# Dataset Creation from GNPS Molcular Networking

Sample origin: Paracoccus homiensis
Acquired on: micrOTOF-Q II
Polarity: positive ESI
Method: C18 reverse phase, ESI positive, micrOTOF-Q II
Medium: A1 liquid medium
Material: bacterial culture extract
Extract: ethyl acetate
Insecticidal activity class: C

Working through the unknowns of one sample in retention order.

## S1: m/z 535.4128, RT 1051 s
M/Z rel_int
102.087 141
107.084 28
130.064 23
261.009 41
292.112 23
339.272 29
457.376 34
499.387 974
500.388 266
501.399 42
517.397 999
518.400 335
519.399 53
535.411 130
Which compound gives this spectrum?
Mass differences fit H2O to 517.397, 2 H2O to 499.387. Formula: undetermined. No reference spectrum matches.

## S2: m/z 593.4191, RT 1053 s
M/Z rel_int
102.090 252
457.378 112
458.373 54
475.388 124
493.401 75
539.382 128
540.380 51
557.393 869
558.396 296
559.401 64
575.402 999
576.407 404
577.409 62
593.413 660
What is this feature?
Mass differences fit H2O to 575.402, 2 H2O to 557.393, 3 H2O to 539.382. Formula: undetermined. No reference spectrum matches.

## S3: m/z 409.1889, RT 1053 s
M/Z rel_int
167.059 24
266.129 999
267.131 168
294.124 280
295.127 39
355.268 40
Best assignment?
Tentative composition C22H25N4O4+.

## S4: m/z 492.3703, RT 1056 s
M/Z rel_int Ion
100.073 269
101.069 31
105.067 32
107.084 44 C8H11+
118.083 23
119.086 34
339.266 60
430.149 31
438.331 26
456.344 999 C29H46NO3+ loss of 2 H2O
457.347 286
458.358 36
474.359 272
475.364 76
Which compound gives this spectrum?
Tentative composition C29H50NO5+. This ion alone may not settle the call.

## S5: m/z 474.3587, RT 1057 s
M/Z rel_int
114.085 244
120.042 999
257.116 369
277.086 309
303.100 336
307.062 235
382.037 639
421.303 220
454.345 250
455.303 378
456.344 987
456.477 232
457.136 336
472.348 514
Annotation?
Tentative composition C29H48NO4+. Some main peaks are unassigned, so the spectrum may be mixed.

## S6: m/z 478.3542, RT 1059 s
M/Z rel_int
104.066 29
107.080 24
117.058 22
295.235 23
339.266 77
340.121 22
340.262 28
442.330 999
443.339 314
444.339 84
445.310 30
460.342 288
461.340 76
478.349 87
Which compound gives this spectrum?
Mass differences fit H2O to 460.342, 2 H2O to 442.330. Formula: undetermined. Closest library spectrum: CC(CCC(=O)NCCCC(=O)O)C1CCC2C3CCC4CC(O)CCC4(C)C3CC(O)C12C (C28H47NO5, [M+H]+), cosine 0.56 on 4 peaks; too weak to name it.

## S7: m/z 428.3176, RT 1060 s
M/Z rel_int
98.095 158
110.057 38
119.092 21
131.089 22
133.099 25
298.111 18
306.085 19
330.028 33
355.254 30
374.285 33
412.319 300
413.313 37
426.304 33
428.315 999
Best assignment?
Composition C27H42NO3+; not identified further.

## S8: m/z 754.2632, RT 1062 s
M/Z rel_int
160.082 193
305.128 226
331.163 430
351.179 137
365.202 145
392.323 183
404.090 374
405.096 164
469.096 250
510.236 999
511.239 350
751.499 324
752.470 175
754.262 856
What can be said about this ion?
Formula: undetermined. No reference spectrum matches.

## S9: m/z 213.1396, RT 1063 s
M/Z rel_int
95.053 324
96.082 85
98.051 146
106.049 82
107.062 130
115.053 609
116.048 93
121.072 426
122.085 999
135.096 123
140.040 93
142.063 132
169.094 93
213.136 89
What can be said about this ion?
Tentative composition C14H17N2+. The call may need more than this one scan.

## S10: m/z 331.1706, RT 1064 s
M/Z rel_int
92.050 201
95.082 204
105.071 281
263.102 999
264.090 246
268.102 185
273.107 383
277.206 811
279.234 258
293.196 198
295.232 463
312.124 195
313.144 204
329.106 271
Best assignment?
Low-mass fragments fit 92.050 C6H6N+. Formula: undetermined. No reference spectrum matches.

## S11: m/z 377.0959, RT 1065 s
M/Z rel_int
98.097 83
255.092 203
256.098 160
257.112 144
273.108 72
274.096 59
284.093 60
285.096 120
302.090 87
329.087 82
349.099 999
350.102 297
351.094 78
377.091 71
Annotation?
Mass differences fit CO to 349.099. Low-mass fragments fit 98.097 C6H12N+. Formula: undetermined. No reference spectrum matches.

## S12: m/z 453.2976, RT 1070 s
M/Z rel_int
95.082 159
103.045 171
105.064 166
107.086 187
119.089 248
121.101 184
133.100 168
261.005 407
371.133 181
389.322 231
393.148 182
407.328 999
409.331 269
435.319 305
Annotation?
Low-mass fragments fit 121.101 C9H13+, 105.064 C3H9N2O2+. Formula: undetermined. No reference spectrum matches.

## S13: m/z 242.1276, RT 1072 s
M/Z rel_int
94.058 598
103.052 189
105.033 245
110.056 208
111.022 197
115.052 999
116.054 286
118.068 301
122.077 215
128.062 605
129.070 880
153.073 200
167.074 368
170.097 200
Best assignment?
Low-mass fragments fit 129.070 C10H9+. Formula: undetermined. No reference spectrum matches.

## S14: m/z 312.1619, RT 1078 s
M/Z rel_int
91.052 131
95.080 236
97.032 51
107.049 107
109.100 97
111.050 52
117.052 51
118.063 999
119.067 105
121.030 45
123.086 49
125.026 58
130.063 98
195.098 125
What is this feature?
Low-mass fragments fit 109.100 C8H13+. Tentative formulas, best first: C19H22NO3+, score 0.28; C16H26NO3S+, score 0.08. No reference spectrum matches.

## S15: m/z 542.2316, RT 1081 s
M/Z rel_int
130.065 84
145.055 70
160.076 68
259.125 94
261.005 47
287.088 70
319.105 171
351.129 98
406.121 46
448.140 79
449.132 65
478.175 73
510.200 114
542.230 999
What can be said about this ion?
Mass differences fit CH4O to 510.200. Low-mass fragments fit 130.065 C9H8N+. Possible markers: 130.065 (indole methylene). Formula: undetermined. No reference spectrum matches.
